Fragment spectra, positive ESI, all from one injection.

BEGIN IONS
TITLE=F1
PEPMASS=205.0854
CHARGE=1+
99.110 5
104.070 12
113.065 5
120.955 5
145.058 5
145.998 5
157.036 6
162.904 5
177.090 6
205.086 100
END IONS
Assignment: Composition C12H13O3+; not identified further. A better scan would help confirm this. Retention 879 s.

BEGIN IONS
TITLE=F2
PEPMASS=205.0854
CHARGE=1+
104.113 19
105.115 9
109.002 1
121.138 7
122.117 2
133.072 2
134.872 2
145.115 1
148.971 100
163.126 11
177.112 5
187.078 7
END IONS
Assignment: Ion formula probably C12H13O3+. A better scan would help confirm this. Some main peaks are unassigned, so the spectrum may be mixed. Retention 880 s.

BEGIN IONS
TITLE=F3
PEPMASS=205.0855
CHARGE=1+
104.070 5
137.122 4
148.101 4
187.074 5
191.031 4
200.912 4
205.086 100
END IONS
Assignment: Ion formula probably C12H13O3+. A better scan would help confirm this. Retention 867 s.

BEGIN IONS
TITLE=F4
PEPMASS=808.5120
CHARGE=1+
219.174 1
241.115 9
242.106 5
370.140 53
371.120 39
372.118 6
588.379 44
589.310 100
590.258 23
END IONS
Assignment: Ion formula probably C48H69N3NaO6+. The selected precursor is its M+2 isotope peak. Retention 849 s.

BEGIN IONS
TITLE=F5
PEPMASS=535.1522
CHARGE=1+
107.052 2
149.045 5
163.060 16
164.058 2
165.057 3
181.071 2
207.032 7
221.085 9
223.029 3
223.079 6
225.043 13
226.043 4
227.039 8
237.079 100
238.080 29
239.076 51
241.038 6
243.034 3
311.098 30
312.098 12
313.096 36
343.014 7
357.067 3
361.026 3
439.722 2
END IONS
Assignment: Ranked ion formulas (unconfirmed): C28H27N2O7S+ (score 0.26, explains 97%). Retention 859 s.

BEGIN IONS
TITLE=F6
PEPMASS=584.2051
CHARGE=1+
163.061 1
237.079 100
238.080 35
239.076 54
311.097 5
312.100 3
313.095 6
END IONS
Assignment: Ranked ion formulas (unconfirmed): C29H34N3O8S+ (score 0.11, explains 100%). Retention 869 s.

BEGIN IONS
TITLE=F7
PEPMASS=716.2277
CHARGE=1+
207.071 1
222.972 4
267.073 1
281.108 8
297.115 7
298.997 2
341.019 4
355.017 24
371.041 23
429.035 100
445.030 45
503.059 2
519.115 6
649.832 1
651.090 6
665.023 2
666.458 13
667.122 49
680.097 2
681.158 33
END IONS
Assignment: Likely siloxane background ion. A better scan would help confirm this. Retention 908 s.

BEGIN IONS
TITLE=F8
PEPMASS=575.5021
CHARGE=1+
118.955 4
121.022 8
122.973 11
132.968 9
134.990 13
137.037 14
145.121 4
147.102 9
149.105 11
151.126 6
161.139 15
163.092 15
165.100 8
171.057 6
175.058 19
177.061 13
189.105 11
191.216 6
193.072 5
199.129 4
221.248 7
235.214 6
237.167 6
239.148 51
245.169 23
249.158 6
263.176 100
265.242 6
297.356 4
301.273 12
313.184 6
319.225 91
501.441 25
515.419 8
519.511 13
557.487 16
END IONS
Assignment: Ion formula probably C37H67O4+. Some main peaks are unassigned, so the spectrum may be mixed. Retention 911 s.

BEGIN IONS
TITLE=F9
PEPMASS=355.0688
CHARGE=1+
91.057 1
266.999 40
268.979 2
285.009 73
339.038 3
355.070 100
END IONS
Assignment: Likely siloxane background ion. Retention 906 s.

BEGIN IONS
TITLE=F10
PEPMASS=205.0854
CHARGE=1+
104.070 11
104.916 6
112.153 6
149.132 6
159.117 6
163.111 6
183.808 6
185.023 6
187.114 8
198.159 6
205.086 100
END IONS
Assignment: Ion formula probably C12H13O3+. A better scan would help confirm this. Retention 896 s.

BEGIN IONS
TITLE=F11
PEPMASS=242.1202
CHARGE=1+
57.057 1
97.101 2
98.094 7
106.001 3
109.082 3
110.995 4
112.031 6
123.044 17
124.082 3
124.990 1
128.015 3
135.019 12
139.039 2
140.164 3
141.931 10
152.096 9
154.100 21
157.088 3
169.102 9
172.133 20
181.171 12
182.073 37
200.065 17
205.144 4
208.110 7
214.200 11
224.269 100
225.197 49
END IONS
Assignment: Ion formula probably C12H20NO2S+. A better scan would help confirm this. Some main peaks are unassigned, so the spectrum may be mixed. Retention 884 s.

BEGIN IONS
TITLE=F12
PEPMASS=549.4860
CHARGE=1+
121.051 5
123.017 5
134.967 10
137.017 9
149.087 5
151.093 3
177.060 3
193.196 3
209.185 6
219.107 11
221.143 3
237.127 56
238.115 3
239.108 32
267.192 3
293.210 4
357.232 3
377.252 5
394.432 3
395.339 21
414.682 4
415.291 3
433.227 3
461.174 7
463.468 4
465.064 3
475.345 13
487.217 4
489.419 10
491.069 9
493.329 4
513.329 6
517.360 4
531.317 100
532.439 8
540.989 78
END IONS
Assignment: Composition C35H65O4+; not identified further. A better scan would help confirm this. Some main peaks are unassigned, so the spectrum may be mixed. Retention 883 s.

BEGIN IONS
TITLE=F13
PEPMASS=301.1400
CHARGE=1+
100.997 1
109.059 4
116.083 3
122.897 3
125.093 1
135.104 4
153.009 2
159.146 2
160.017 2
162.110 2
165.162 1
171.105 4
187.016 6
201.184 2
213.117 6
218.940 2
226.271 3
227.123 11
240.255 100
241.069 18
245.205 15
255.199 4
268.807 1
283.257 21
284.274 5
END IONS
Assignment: Composition C16H22NaO4+; not identified further. Another ion of the same compound would help confirm this. Retention 867 s.

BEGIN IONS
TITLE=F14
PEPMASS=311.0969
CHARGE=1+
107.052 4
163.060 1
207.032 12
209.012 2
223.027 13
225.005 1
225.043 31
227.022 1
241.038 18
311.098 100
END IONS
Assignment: Likely siloxane background ion. Retention 861 s.

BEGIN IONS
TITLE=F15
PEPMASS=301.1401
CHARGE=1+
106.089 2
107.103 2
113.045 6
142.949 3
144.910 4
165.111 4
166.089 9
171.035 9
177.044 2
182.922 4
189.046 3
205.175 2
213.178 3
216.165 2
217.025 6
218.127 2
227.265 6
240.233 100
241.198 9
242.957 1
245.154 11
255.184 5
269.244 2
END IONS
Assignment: Ion formula probably C16H22NaO4+. A better scan would help confirm this. Retention 893 s.

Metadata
MS platform: LTQ Velos ETD
Method: LC-MS/MS lipidomics positive mode
Run type: pooled QC
Dataset: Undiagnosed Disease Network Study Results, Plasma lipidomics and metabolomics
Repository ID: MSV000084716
